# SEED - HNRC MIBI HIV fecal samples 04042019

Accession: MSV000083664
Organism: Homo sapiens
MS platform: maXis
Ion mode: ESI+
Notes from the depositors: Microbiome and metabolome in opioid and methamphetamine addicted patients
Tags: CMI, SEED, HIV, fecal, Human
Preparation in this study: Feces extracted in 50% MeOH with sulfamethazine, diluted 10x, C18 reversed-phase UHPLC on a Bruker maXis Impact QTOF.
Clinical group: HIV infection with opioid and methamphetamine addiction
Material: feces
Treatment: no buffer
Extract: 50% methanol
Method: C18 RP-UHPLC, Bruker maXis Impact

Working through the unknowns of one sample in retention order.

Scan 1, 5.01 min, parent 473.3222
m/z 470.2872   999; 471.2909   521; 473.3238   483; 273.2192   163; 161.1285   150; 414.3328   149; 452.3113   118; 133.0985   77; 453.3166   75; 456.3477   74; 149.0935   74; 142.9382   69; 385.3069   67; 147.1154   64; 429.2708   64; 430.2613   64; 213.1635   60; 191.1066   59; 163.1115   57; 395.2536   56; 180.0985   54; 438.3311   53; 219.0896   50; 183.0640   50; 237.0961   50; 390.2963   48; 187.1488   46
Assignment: The ion is C27H46NaO5+. This ion alone may not settle the call. Much of the strong signal is not assigned to this ion.

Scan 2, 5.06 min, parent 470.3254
m/z 470.3250   999 [C29H44NO4+ precursor]; 452.3148   734 [C29H42NO3+]; 453.3187   253; 431.2739   212; 165.0892   148 [C10H13O2+]; 262.1540   106; 159.1153   88 [C12H15+]; 163.1463   88 [C12H19+]; 429.2568   81; 147.1140   79 [C11H15+]; 168.0970   76; 205.1593   73; 169.1019   61; 345.1915   61; 201.1607   59 [C15H21+]; 407.3301   58; 449.2941   57; 468.2637   57; 161.1290   55; 93.0681   53 [C7H9+]; 107.0861   52 [C8H11+]; 133.1011   52 [C10H13+]; 343.2427   50; 437.2550   50; 84.0795   49 [C5H10N+]; 432.2834   49
Assignment: Best ion formula, uncertain: C29H44NO4+. This scan alone may not settle the call.

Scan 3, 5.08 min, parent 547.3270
m/z 422.2427   999; 255.1485   359 [C16H19N2O+]; 423.2438   301; 547.3291   230; 424.2533   75 [C25H34N3O3+]; 545.3442   64; 362.2197   43 [C23H28N3O+]; 256.1494   35; 271.1457   33
Assignment: C32H43N4O4+; most likely C32H42N4O4 as [M+H]+. No structure assigned.
